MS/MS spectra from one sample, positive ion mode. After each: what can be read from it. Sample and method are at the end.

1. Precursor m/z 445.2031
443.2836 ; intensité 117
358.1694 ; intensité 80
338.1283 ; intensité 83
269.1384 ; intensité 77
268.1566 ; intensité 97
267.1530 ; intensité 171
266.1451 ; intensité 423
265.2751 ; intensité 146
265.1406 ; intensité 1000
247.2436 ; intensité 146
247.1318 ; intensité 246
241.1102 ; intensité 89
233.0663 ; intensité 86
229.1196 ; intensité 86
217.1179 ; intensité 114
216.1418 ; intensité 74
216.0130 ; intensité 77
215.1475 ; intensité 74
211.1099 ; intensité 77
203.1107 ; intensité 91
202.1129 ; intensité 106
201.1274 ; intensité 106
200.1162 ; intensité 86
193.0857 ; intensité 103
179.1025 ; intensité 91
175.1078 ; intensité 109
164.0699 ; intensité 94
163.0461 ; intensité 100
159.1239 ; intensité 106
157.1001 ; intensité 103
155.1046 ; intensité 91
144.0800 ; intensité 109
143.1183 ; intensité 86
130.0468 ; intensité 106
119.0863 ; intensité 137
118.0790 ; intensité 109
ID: C21H33O10+; most likely C21H32O10 as [M+H]+. No structure assigned. This scan alone may not settle the call. Confidence 0.81. RT = 2.6 min.
Chance of each structure for C21H32O10 [M+H]+: dihydrophaseic acid 4-O-glucoside, CC(C=CC1(O)C2(C)COC1(C)CC(OC1OC(CO)C(O)C(O)C1O)C2)=CC(=O)O 0.42 | other 0.58
Fragment ions: 119.0863 C9H11+ | 157.1001 C12H13+ | 193.0857 C11H13O3+ | 201.1274 C14H17O+ | 211.1099 C15H15O+ | 233.0663 C9H13O7+ | 247.1318 C15H19O3+ (loss of C6H14O7) | 265.1406 C15H21O4+ (loss of C6H12O6) | 269.1384 C14H21O5+ (loss of C7H12O5)

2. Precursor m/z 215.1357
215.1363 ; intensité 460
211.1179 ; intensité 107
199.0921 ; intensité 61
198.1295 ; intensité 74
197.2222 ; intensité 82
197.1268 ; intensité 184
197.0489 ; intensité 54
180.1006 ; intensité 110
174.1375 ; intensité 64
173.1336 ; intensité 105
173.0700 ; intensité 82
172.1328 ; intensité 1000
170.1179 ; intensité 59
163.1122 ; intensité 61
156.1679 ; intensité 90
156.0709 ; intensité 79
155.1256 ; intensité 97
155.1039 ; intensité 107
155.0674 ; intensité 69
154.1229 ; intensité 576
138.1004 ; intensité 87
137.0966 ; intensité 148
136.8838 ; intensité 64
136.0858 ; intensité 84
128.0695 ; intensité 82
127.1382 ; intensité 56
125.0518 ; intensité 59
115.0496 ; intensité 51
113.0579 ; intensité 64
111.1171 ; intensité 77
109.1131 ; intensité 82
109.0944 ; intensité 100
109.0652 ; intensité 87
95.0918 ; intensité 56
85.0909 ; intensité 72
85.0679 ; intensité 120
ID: Losses from the precursor: H2O to 197.1268, H2O + NH3 to 180.1006. RT = 2.6 min

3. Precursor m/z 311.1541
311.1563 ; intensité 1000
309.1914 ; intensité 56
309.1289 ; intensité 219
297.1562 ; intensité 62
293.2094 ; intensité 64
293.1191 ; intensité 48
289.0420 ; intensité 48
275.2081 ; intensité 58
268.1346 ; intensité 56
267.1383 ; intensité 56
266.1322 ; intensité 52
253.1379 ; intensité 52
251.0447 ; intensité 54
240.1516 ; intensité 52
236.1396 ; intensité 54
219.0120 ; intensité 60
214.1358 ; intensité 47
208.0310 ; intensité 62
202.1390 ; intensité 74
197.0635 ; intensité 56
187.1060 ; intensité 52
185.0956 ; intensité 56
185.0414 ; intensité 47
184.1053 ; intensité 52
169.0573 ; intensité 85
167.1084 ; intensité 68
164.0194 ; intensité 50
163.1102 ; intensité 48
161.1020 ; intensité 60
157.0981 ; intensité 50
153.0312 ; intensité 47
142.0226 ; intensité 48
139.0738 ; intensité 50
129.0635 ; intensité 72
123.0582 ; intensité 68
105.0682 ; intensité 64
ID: Best ion formula, uncertain: C13H24N2NaO5+. This ion alone may not settle the call. RT = 2.6 min

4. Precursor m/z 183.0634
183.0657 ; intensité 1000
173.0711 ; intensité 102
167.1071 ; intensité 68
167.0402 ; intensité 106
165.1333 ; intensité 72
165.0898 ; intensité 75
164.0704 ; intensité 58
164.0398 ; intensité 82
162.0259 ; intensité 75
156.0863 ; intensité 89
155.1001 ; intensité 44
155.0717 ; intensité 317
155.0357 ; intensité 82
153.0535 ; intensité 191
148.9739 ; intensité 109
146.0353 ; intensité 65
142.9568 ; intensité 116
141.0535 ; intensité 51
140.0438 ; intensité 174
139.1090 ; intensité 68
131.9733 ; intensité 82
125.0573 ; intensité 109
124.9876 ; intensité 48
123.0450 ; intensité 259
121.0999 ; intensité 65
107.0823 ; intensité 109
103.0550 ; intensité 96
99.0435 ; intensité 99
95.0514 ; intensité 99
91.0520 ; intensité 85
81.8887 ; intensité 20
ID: The ion is C9H11O4+. This scan alone may not settle the call. RT = 2.7 min

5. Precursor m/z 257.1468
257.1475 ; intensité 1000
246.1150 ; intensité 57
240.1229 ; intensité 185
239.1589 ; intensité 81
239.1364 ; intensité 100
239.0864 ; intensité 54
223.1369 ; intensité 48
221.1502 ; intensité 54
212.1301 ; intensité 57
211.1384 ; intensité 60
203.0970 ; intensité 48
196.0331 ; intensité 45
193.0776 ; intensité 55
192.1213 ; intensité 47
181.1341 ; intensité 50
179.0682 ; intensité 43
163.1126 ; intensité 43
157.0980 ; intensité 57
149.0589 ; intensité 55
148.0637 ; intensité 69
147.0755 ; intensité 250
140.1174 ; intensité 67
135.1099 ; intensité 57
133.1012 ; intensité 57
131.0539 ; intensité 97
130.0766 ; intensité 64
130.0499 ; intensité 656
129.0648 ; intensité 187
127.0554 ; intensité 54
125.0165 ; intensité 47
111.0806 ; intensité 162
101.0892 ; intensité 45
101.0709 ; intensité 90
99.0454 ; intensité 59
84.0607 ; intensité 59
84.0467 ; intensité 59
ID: Best ion formula, uncertain: C12H21N2O4+. Confidence 0.82. RT = 2.7 min.
Fragment ions: 99.0454 C5H7O2+ (loss of C7H14N2O2) | 101.0709 C4H9N2O+ (loss of C8H12O3) | 111.0806 C7H11O+ (loss of C5H10N2O3) | 127.0554 C10H7+ (loss of C2H14N2O4) | 129.0648 C5H9N2O2+ (loss of C7H12O2) | 130.0499 C5H8NO3+ (loss of C7H13NO) | 133.1012 C10H13+ (loss of C2H8N2O4) | 147.0755 C5H11N2O3+ (loss of C7H10O) | 149.0589 C9H9O2+ (loss of C3H12N2O2) | 157.0980 C7H13N2O2+ (loss of C5H8O2) | 163.1126 C11H15O+ (loss of CH6N2O3) | 179.0682 C10H11O3+ (loss of C2H10N2O) | 181.1341 C10H17N2O+ (loss of C2H4O3) | 192.1213 C8H18NO4+ (loss of C4H3N) | 212.1301 C11H18NO3+ (loss of CH3NO) | 239.1364 C12H19N2O3+ (loss of H2O) | 240.1229 C12H18NO4+ (loss of NH3) | 257.1475 C12H21N2O4+ precursor

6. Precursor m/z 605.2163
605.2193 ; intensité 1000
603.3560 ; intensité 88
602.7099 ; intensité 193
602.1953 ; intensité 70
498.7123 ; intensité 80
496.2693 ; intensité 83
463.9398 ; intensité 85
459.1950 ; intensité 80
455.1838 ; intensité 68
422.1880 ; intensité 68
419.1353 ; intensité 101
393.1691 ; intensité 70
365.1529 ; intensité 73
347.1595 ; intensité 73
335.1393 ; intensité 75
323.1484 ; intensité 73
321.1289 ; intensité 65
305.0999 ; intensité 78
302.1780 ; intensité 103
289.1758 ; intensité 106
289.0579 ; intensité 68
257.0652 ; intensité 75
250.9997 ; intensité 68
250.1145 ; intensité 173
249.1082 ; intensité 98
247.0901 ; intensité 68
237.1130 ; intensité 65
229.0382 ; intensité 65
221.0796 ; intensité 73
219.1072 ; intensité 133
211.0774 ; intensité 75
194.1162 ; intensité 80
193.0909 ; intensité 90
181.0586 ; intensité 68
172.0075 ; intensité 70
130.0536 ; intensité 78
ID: Best ion formula, uncertain: C28H38NaO13+. This scan alone may not settle the call. Confidence 0.73. RT = 2.7 min.
Fragment ions: 211.0774 C14H11O2+ | 237.1130 C13H17O4+ | 249.1082 C12H18NaO4+ | 289.0579 C11H13O9+ | 289.1758 C16H26NaO3+ | 347.1595 C21H24NaO3+ | 365.1529 C17H26NaO7+ | 459.1950 C23H32NaO8+ (loss of C5H6O5)

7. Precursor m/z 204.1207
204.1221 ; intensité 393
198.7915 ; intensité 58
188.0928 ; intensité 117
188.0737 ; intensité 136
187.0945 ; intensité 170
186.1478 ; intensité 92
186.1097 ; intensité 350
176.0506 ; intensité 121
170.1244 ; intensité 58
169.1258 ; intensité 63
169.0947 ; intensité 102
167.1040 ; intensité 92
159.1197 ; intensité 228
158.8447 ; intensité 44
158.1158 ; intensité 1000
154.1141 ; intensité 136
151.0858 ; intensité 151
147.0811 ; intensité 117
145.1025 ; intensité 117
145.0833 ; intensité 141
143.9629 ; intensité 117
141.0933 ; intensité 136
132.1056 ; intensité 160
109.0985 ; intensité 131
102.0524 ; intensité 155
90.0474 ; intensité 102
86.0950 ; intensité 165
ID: The ion is C9H18NO4+. This scan alone may not settle the call. RT = 2.6 min

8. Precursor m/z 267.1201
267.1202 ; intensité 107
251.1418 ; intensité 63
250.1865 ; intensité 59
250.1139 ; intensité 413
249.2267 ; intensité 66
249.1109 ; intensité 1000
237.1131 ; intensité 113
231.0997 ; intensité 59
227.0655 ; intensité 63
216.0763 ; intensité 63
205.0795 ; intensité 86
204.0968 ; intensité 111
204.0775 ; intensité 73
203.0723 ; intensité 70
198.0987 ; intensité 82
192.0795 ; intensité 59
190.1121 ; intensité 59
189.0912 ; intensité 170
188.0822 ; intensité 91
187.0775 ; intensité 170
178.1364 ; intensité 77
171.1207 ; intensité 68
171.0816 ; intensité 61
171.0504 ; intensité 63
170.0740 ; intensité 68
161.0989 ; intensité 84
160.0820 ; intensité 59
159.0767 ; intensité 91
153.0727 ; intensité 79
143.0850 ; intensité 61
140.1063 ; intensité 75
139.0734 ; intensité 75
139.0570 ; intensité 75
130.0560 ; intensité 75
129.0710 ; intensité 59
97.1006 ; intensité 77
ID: Best ion formula, uncertain: C14H19O5+. This scan alone may not settle the call. Confidence 0.80. RT = 2.7 min.
Fragment ions: 97.1006 C7H13+ (loss of C7H6O5) | 129.0710 C10H9+ (loss of C4H10O5) | 143.0850 C11H11+ (loss of C3H8O5) | 171.0816 C12H11O+ (loss of C2H8O4) | 187.0775 C12H11O2+ (loss of C2H8O3) | 189.0912 C12H13O2+ (loss of C2H6O3) | 203.0723 C12H11O3+ (loss of C2H8O2) | 231.0997 C14H15O3+ (loss of 2 H2O) | 237.1131 C13H17O4+ (loss of CH2O) | 249.1109 C14H17O4+ (loss of H2O) | 267.1202 C14H19O5+ precursor

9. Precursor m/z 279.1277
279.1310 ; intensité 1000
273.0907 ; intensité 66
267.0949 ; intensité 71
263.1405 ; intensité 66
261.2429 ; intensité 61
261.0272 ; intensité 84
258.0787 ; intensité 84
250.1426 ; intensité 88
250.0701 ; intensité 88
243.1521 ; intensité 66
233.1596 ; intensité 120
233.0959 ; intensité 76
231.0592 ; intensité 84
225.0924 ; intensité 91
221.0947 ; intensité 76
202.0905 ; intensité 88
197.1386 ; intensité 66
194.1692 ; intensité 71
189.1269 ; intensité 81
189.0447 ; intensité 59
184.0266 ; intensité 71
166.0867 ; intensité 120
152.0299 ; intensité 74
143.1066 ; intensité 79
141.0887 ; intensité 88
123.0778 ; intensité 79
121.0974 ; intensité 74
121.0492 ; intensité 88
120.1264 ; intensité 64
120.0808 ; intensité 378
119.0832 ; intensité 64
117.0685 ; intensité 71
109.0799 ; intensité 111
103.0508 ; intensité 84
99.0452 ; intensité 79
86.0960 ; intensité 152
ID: Best ion formula, uncertain: C12H20N2NaO4+. This ion alone may not settle the call. RT = 2.6 min

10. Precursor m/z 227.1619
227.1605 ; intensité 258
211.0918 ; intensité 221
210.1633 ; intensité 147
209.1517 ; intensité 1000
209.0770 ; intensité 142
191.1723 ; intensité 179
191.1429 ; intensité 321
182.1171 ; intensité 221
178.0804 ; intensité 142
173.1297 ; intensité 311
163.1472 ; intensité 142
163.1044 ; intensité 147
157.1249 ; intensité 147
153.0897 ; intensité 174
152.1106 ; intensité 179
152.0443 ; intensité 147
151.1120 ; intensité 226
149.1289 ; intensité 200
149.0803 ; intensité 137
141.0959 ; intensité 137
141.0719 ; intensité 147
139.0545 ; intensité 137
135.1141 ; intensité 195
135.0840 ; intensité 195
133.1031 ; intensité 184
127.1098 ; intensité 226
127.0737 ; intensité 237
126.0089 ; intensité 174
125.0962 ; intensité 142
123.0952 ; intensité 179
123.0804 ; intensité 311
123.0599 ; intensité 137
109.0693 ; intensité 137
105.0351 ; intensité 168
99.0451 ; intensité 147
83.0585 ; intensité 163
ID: The ion is C13H23O3+. This scan alone may not settle the call. RT = 2.7 min

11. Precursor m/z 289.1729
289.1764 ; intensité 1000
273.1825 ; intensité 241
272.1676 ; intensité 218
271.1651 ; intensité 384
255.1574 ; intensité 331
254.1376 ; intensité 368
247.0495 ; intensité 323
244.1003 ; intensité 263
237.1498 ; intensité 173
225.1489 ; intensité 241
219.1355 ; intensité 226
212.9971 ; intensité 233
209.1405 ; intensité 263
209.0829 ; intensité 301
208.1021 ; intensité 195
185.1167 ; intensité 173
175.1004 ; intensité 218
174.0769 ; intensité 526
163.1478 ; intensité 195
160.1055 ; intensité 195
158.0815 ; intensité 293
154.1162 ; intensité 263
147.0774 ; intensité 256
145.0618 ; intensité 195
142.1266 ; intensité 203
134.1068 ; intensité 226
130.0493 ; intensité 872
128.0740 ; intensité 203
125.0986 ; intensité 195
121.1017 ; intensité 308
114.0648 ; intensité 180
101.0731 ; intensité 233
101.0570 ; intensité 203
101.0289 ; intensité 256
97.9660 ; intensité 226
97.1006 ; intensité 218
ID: The ion is C13H25N2O5+. This scan alone may not settle the call. RT = 2.6 min

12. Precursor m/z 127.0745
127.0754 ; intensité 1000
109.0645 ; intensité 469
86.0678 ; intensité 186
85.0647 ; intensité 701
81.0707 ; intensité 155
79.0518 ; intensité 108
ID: C7H11O2+; most likely C7H10O2 as [M+H]+. No structure assigned. Confidence 0.89. RT = 2.6 min.
Chance of each structure for C7H10O2 [M+H]+: 4-methyl-2-oxabicyclo[2.2.1]heptan-3-one, CC12CCC(C1)OC2=O 0.09 | 5,5-dimethyl-3-methylenedihydrofuran-2-one, C=C1CC(C)(C)OC1=O 0.07 | 4-ethenyl-3-methyloxolan-2-one, C=CC1COC(=O)C1C 0.06 | other 0.78
Fragment ions: 81.0707 C6H9+ (loss of CH2O2) | 85.0647 C5H9O+ (loss of C2H2O) | 109.0645 C7H9O+ (loss of H2O) | 127.0754 C7H11O2+ precursor

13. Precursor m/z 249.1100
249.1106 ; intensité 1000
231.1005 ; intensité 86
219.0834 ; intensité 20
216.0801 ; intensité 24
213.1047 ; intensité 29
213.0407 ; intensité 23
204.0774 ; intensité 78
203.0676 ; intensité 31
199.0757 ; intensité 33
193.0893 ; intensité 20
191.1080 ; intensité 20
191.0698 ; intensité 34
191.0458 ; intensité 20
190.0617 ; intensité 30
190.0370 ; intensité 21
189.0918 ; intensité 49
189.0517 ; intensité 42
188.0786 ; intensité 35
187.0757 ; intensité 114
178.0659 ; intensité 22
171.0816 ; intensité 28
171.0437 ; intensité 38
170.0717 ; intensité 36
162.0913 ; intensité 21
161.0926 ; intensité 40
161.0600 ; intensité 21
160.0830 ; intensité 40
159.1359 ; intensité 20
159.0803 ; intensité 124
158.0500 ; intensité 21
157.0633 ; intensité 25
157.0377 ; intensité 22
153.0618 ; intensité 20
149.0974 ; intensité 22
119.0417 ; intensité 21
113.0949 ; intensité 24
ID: Best ion formula, uncertain: C14H17O4+. Confidence 0.81. RT = 2.7 min.
Fragment ions: 113.0949 C7H13O+ (loss of C7H4O3) | 149.0974 C10H13O+ (loss of C4H4O3) | 157.0633 C11H9O+ (loss of C3H8O3) | 159.0803 C11H11O+ (loss of C3H6O3) | 161.0600 C10H9O2+ (loss of C4H8O2) | 171.0437 C11H7O2+ (loss of C3H10O2) | 171.0816 C12H11O+ (loss of C2H6O3) | 187.0757 C12H11O2+ (loss of C2H6O2) | 189.0918 C12H13O2+ (loss of C2H4O2) | 191.0698 C11H11O3+ (loss of C3H6O) | 191.1080 C12H15O2+ (loss of C2H2O2) | 199.0757 C13H11O2+ (loss of CH6O2) | 231.1005 C14H15O3+ (loss of H2O) | 249.1106 C14H17O4+ precursor

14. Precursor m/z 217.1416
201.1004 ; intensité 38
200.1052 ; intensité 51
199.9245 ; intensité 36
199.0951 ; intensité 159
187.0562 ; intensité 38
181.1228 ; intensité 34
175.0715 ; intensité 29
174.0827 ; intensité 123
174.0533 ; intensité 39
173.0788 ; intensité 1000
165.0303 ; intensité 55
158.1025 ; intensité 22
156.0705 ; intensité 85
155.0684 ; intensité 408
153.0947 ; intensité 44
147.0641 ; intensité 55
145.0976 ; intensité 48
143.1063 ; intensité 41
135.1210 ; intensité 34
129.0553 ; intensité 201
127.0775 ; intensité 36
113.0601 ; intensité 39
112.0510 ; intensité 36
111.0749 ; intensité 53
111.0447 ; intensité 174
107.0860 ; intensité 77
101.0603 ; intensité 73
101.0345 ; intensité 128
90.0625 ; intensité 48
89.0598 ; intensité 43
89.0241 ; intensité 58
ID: Best ion formula, uncertain: C11H21O4+. This spectrum alone may not be enough to confirm it. RT = 2.7 min

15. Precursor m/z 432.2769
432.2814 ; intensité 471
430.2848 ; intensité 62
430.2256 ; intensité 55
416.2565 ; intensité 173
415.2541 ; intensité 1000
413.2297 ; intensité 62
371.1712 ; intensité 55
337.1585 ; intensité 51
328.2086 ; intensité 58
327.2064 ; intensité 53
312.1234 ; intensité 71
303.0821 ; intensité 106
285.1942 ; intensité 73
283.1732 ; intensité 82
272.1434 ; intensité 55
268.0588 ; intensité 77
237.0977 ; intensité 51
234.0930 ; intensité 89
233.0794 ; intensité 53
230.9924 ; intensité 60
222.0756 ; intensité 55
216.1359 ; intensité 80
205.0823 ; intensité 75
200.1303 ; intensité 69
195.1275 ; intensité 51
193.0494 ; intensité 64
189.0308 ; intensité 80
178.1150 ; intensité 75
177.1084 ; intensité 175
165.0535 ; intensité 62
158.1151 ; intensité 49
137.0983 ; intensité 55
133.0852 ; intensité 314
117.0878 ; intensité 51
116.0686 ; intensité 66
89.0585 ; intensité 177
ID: [M+NH4]+ of C18H38O10, probably Nonaethylene glycol, OCCOCCOCCOCCOCCOCCOCCOCCOCCO. This scan alone may not settle the call. Confidence 0.78. RT = 2.6 min.
Chance of each structure for C18H38O10 [M+NH4]+: Nonaethylene glycol, OCCOCCOCCOCCOCCOCCOCCOCCOCCO 0.78 | other 0.22
Fragment ions: 89.0585 C4H9O2+ (*CCOCCO) | 133.0852 C6H13O3+ (*CCOCCOCCO) | 165.0535 C9H9O3+ | 193.0494 C10H9O4+ | 200.1303 C10H18NO3+ | 237.0977 C9H17O7+ (loss of C9H25NO3) | 283.1732 C12H27O7+ (*OCCOCCOCCOCCOCCOCCO) | 328.2086 C17H30NO5+ (loss of CH12O5) | 415.2541 C18H39O10+ (loss of NH3) | 432.2814 C18H42NO10+ precursor

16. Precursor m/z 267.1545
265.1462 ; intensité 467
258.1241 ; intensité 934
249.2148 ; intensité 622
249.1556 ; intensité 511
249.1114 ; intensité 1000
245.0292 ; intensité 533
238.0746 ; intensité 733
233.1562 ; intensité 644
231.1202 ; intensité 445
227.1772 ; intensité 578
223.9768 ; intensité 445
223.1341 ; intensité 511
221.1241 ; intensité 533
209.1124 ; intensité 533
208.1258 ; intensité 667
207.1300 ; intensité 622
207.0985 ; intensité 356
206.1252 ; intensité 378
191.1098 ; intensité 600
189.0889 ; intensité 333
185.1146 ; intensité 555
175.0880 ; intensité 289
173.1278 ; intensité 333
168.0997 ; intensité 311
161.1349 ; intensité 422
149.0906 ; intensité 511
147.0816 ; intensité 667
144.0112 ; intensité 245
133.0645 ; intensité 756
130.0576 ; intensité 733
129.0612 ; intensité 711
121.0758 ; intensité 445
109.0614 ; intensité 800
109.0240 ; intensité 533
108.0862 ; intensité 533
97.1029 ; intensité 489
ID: Best ion formula, uncertain: C13H24NaO4+. This scan alone may not settle the call. Much of the strong signal is not assigned to this ion. RT = 2.7 min

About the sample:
Organism: Homo sapiens
MS platform: maXis
Study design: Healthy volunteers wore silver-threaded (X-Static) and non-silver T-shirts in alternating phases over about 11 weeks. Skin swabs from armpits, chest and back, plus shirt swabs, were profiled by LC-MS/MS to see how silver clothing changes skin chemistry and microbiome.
Time: Week 3
Method: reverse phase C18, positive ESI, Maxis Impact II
Clinical group: healthy
Material: skin swab, armpit
Data set: Lululemon clothes study
Keywords: clothes, beauty
